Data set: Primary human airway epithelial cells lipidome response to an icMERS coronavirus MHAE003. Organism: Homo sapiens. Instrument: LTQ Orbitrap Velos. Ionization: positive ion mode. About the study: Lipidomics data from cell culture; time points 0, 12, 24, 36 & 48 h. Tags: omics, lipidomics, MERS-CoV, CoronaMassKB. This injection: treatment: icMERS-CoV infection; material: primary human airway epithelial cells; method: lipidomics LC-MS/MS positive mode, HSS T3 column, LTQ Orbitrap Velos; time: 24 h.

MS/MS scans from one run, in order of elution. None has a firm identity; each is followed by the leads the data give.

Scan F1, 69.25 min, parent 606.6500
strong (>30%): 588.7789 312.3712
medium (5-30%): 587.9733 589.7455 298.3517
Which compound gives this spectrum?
Reads as inorganic or metal-containing ion. Estimated probability 0.65.

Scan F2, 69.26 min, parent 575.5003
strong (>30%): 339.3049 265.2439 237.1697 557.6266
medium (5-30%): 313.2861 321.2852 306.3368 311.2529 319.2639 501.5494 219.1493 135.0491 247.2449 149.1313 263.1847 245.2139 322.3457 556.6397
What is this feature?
Ion formula probably C37H67O4+.

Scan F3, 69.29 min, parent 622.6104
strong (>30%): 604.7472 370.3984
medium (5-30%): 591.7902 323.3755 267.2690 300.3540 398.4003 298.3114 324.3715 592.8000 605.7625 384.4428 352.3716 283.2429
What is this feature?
Ion formula probably C40H80NO3+.

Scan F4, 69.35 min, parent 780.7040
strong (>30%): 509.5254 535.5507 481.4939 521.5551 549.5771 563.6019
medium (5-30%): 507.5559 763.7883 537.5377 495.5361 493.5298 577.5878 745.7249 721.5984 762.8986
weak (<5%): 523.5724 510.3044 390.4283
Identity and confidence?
Ion formula probably C48H94NO6+.

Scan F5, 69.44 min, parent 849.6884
strong (>30%): 849.6920 [C53H94NaO6+ (precursor)]
medium (5-30%): 595.4677 569.4521 573.4859 547.4708
weak (<5%): 567.4373 545.4545 623.4993 95.0853 [C7H11+] 237.2202 [C16H29O+] 601.5169 621.4832 [C39H66NaO4+] 135.1166 [C10H15+] 121.1009 [C9H13+] 109.1009 [C8H13+] 597.4806 [C37H66NaO4+] 575.5006 97.1009 [C7H13+]
Identity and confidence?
Ion formula probably C53H94NaO6+.

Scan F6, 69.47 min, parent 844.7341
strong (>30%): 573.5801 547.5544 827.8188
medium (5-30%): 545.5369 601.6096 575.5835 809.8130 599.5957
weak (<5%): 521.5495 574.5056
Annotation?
The ion is C53H98NO6+. This scan alone may not settle the call.

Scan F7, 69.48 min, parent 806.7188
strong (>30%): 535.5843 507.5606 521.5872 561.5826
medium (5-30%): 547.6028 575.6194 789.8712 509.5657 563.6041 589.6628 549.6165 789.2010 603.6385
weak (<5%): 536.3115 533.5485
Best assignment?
The ion is C50H96NO6+. This scan alone may not settle the call.

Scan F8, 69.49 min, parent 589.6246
strong (>30%): 109.1009 [C8H13+] 123.1164 [C9H15+] 95.0853 [C7H11+] 97.1009 [C7H13+] 151.1476 [C11H19+] 111.1165 [C8H15+] 137.1320 [C10H17+]
medium (5-30%): 99.0802 [C6H11O+] 165.1631 [C12H21+] 125.1322 [C9H17+] 141.1265 [C9H17O+] 169.1582 [C11H21O+] 121.1009 [C9H13+] 93.0697 [C7H9+] 113.0960 [C7H13O+] 135.1168 [C10H15+] 193.1952 [C14H25+] 127.1111 [C8H15O+]
Best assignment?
Ion formula probably C41H81O+. Estimated probability 0.52.
